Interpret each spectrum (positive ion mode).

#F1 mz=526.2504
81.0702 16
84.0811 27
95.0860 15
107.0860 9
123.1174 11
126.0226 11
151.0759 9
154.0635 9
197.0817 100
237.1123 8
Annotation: Best ion formula, uncertain: C26H40NO8S+. Estimated probability 0.59. tR 406 s.
Candidates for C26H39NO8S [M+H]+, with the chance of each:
- COc1c(O)c(C)c(CC=C(C)CCC=C(C)CCC=C(C)C(=O)NCCS(=O)(=O)O)c(O)c1OC (in silico): 20%
- something else: 80%
Assigned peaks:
- 81.0702 C6H9+
- 84.0811 C5H10N+
- 95.0860 C7H11+
- 107.0860 C8H11+
- 123.1174 C9H15+
- 126.0226 C2H8NO3S+
- 151.0759 C9H11O2+
- 197.0817 C10H13O4+
- 237.1123 C13H17O4+

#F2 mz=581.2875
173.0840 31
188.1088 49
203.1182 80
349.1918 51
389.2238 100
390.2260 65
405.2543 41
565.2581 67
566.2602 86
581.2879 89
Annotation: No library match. No confident formula. Mass differences fit C6H8O6 to 405.2543. tR 412 s.

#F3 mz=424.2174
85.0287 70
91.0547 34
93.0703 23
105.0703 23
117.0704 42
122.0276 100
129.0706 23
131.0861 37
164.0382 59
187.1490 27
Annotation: C22H34NO5S+; most likely C22H33NO5S as [M+H]+. No structure assigned. Estimated probability 0.74. tR 414 s.
Assigned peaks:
- 85.0287 C4H5O2+
- 91.0547 C7H7+
- 93.0703 C7H9+
- 105.0703 C8H9+
- 117.0704 C9H9+
- 122.0276 C3H8NO2S+
- 129.0706 C10H9+
- 131.0861 C10H11+
- 164.0382 C5H10NO3S+
- 187.1490 C14H19+

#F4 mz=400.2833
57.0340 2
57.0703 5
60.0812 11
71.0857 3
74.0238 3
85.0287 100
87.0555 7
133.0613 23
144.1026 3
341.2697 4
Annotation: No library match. Ranked ion formulas (unconfirmed): C20H38N3O5+, score 0.10. By mass alone: 87.0555 C3H7N2O+, 85.0287 C4H5O2+, 60.0812 C3H10N+. tR 417 s.

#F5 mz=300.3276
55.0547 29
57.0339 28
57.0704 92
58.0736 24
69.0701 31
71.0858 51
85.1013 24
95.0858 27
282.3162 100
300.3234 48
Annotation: Tentatively the lipid SPB 19:0;O (C19H41NO, [M+H]+). Estimated probability 0.61. tR 419 s.
Assigned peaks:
- 55.0547 C4H7+
- 57.0339 C3H5O+
- 57.0704 C4H9+
- 69.0701 C5H9+
- 71.0858 C5H11+
- 85.1013 C6H13+
- 95.0858 C7H11+
- 282.3162 C19H40N+

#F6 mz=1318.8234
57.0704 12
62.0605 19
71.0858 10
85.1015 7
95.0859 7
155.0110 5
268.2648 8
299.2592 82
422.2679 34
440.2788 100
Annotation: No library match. No confident formula. By mass alone: 95.0859 C7H11+, 85.1015 C6H13+, 71.0858 C5H11+, 62.0605 C2H8NO+, 57.0704 C4H9+. tR 427 s.

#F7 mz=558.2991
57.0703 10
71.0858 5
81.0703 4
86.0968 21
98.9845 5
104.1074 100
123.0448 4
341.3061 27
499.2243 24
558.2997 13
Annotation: Tentatively the lipid LPC 18:2 (C26H50NO7P, [M+K]+). Estimated probability 0.55. tR 433 s.
Assigned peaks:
- 57.0703 C4H9+
- 71.0858 C5H11+
- 86.0968 C5H12N+
- 104.1074 C5H14NO+
- 341.3061 C21H41O3+
- 499.2243 C23H41KO7P+
- 558.2997 C26H50KNO7P+ precursor

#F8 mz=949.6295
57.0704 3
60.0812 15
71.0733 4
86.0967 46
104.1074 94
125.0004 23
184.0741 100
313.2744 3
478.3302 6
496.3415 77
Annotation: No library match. No confident formula. By mass alone: 104.1074 C5H14NO+, 86.0967 C5H12N+, 60.0812 C3H10N+. tR 446 s.

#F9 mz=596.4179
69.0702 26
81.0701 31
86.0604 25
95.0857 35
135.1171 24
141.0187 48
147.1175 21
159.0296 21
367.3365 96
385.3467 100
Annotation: Best ion formula, uncertain: C33H58NO8+. Estimated probability 0.72. tR 448 s.
Assigned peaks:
- 69.0702 C5H9+
- 81.0701 C6H9+
- 95.0857 C7H11+
- 135.1171 C10H15+
- 141.0187 C6H5O4+
- 147.1175 C11H15+
- 159.0296 C6H7O5+
- 367.3365 C27H43+
- 385.3467 C27H45O+

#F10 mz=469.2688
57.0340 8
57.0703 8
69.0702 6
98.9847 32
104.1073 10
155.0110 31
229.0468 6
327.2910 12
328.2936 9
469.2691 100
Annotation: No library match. No confident formula. By mass alone: 104.1073 C5H14NO+, 69.0702 C5H9+, 57.0703 C4H9+, 57.0340 C3H5O+. tR 452 s.

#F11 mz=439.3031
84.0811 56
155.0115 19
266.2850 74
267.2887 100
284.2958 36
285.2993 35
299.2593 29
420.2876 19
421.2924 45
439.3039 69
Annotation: Composition C21H45NO6P+; not identified further. Likely class: Glycerophospholipids. The selected precursor is its M+1 isotope peak. Estimated probability 0.98. tR 457 s.

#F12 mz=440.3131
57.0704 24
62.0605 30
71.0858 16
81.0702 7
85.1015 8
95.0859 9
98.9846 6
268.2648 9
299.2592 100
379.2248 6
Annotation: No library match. Ranked ion formulas (unconfirmed): C23H42N3O5+, score 0.20. By mass alone: 95.0859 C7H11+, 85.1015 C6H13+, 81.0702 C6H9+, 71.0858 C5H11+, 62.0605 C2H8NO+, 57.0704 C4H9+. tR 457 s.

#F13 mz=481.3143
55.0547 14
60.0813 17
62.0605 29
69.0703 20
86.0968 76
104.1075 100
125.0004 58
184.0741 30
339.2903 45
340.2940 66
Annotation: Composition C23H47NO7P+; not identified further. Likely class: Glycerophospholipids. The selected precursor is its M+1 isotope peak. Estimated probability 0.98. tR 458 s.

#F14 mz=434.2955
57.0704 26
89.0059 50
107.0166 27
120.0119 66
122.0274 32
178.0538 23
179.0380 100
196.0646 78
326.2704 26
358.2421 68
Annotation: [M+H]+ of C22H43NO5S; a weak lead is CCCCCCCCCCCCCCCC(=O)NC(CSCC(O)CO)C(=O)O or something close to it. Likely class: Carboxylic acids and derivatives. Estimated probability 0.51. tR 468 s.
Candidates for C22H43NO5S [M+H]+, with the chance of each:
- CCCCCCCCCCCCCCCC(=O)NC(CSCC(O)CO)C(=O)O: 51%
- CCCCCCCCCCCCCCCC(=O)NC(CSC(CO)CO)C(=O)O: 9%
- something else: 40%
Assigned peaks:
- 57.0704 C4H9+
- 89.0059 C3H5OS+
- 107.0166 C3H7O2S+
- 120.0119 C3H6NO2S+
- 122.0274 C3H8NO2S+
- 178.0538 C6H12NO3S+
- 179.0380 C6H11O4S+
- 196.0646 C6H14NO4S+
- 326.2704 C19H36NO3+
- 358.2421 C19H36NO3S+

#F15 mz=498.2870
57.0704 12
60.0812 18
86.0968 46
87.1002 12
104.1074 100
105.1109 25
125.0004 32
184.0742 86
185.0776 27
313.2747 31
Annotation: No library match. No confident formula. By mass alone: 104.1074 C5H14NO+, 86.0968 C5H12N+, 60.0812 C3H10N+, 57.0704 C4H9+. tR 471 s.

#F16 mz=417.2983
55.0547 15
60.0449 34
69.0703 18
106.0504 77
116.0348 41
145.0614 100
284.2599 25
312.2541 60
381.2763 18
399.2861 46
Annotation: C21H41N2O6+; most likely C21H40N2O6 as [M+H]+. No structure assigned. Likely class: Carboxylic acids and derivatives. A better scan would help confirm this. Estimated probability 0.85. tR 480 s.
Candidates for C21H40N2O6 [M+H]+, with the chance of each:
- CCCCCCCCCCCCCC(O)CC(=O)NCC(=O)NC(CO)C(=O)O (in silico): 12%
- CC(C)CCCCCCCCCCC(O)CC(=O)NCC(=O)NC(CO)C(=O)O (in silico): 5%
- something else: 83%
Assigned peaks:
- 55.0547 C4H7+
- 60.0449 C2H6NO+
- 69.0703 C5H9+
- 106.0504 C3H8NO3+
- 116.0348 C4H6NO3+
- 145.0614 C5H9N2O3+
- 284.2599 C17H34NO2+
- 312.2541 C18H34NO3+
- 381.2763 C21H37N2O4+
- 399.2861 C21H39N2O5+

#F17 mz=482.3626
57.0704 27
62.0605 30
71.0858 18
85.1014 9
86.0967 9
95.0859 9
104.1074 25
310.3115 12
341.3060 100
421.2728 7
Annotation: Tentatively the lipid LPC O-16:0 (C24H52NO6P, [M+H]+). Estimated probability 0.60. tR 481 s.
Assigned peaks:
- 57.0704 C4H9+
- 62.0605 C2H8NO+
- 71.0858 C5H11+
- 85.1014 C6H13+
- 86.0967 C5H12N+
- 95.0859 C7H11+
- 104.1074 C5H14NO+
- 310.3115 C20H40NO+
- 341.3060 C21H41O3+

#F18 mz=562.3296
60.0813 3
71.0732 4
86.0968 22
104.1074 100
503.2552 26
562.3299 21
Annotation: Tentatively the lipid LPC 18:0 (C26H54NO7P, [M+K]+). Estimated probability 0.56. tR 482 s.
Assigned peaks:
- 86.0968 C5H12N+
- 104.1074 C5H14NO+
- 503.2552 C23H45KO7P+
- 562.3299 C26H54KNO7P+ precursor

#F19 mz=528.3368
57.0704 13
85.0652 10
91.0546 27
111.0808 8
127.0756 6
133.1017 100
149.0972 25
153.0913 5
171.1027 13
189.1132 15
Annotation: Best ion formula, uncertain: C31H46NO6+. Estimated probability 0.58. tR 487 s.
Assigned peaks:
- 57.0704 C4H9+
- 85.0652 C5H9O+
- 91.0546 C7H7+
- 111.0808 C7H11O+
- 127.0756 C7H11O2+
- 133.1017 C10H13+
- 149.0972 C10H13O+
- 153.0913 C9H13O2+
- 171.1027 C9H15O3+
- 189.1132 C9H17O4+

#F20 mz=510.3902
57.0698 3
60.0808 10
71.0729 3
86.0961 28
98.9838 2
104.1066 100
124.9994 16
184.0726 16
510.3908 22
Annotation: C26H57NO6P+; most likely C26H56NO6P as [M+H]+. No structure assigned. Likely class: Glycerophospholipids. A better scan would help confirm this. Estimated probability 0.82. tR 493 s.
Assigned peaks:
- 60.0808 C3H10N+
- 86.0961 C5H12N+
- 104.1066 C5H14NO+
- 124.9994 C2H6O4P+
- 184.0726 C5H15NO4P+
- 510.3908 C26H57NO6P+ precursor

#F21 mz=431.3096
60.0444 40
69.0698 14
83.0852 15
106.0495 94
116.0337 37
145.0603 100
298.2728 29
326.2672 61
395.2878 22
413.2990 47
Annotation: Best ion formula, uncertain: C22H43N2O6+. A better scan would help confirm this. Estimated probability 0.55. tR 497 s.
Candidates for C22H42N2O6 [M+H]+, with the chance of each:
- N-3-hydroxy-13-methyl-hexadecanoyl glycyl-serine, CC(C)CCCCCCCCCCCC(O)CC(=O)NCC(=O)NC(CO)C(=O)O: 17%
- something else: 83%
Assigned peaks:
- 60.0444 C2H6NO+
- 69.0698 C5H9+
- 83.0852 C6H11+
- 106.0495 C3H8NO3+
- 116.0337 C4H6NO3+
- 145.0603 C5H9N2O3+

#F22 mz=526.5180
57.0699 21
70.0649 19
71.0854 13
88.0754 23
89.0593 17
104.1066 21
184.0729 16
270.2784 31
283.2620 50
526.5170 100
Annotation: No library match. No confident formula. By mass alone: 104.1066 C5H14NO+, 89.0593 C4H9O2+, 88.0754 C4H10NO+, 71.0854 C5H11+, 70.0649 C4H8N+, 57.0699 C4H9+. tR 497 s.

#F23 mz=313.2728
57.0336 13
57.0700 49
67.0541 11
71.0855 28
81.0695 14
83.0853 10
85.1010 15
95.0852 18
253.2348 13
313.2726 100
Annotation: Tentatively the lipid MG 16:0 (C19H38O4, [M+H-H2O]+). A better scan would help confirm this. Estimated probability 0.60. tR 499 s.
Assigned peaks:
- 57.0336 C3H5O+
- 57.0700 C4H9+
- 67.0541 C5H7+
- 71.0855 C5H11+
- 81.0695 C6H9+
- 83.0853 C6H11+
- 85.1010 C6H13+
- 95.0852 C7H11+
- 313.2726 C19H37O3+ precursor

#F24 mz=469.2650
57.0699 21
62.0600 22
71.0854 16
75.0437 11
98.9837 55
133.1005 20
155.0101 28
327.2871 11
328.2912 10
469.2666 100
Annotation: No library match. No confident formula. By mass alone: 75.0437 C3H7O2+, 71.0854 C5H11+, 62.0600 C2H8NO+, 57.0699 C4H9+. tR 505 s.

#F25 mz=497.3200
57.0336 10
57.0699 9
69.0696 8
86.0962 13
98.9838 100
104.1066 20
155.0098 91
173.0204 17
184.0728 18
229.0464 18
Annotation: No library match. No confident formula. By mass alone: 104.1066 C5H14NO+, 86.0962 C5H12N+, 69.0696 C5H9+, 57.0699 C4H9+, 57.0336 C3H5O+. tR 505 s.

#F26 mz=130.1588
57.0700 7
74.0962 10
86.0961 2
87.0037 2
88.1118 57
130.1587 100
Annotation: Best ion formula, uncertain: C8H20N+. Likely class: Organonitrogen compounds. A better scan would help confirm this. Estimated probability 0.90. tR 507 s.
Assigned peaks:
- 57.0700 C4H9+
- 74.0962 C4H12N+
- 88.1118 C5H14N+
- 130.1587 C8H20N+ precursor

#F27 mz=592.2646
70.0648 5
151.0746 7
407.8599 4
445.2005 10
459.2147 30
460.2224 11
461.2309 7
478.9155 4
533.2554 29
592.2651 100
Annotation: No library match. Ranked ion formulas (unconfirmed): C30H39N3NaO8+, score 0.12. Mass differences fit C5H8O4 to 460.2224. By mass alone: 70.0648 C4H8N+. tR 511 s.

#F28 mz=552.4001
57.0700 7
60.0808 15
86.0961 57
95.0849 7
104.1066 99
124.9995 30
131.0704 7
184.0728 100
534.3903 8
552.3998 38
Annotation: C28H59NO7P+; most likely C28H58NO7P as [M+H]+. No structure assigned. Likely class: Glycerophospholipids. Estimated probability 0.97. tR 516 s.
Assigned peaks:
- 57.0700 C4H9+
- 60.0808 C3H10N+
- 86.0961 C5H12N+
- 95.0849 C7H11+
- 104.1066 C5H14NO+
- 124.9995 C2H6O4P+
- 131.0704 C6H11O3+
- 184.0728 C5H15NO4P+
- 534.3903 C28H57NO6P+
- 552.3998 C28H59NO7P+ precursor

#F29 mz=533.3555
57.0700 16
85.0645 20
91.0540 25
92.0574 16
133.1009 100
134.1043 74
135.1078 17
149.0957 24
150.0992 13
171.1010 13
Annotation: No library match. No confident formula. By mass alone: 91.0540 C7H7+, 57.0700 C4H9+. tR 522 s.

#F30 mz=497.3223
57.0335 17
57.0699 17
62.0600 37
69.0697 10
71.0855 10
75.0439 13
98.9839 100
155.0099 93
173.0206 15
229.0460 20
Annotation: Tentatively the lipid LPG O-18:1 (C24H49O8P, [M+H]+). A better scan would help confirm this. Estimated probability 0.53. tR 529 s.
Assigned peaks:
- 57.0335 C3H5O+
- 57.0699 C4H9+
- 69.0697 C5H9+
- 71.0855 C5H11+
- 75.0439 C3H7O2+
- 98.9839 H4O4P+
- 155.0099 C3H8O5P+
- 173.0206 C3H10O6P+

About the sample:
Organism or sample type: Mus musculus
MS platform: Q Exactive
Run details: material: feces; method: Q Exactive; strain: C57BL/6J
Study: Hyperglycemic Gut Antibiotic Resilience
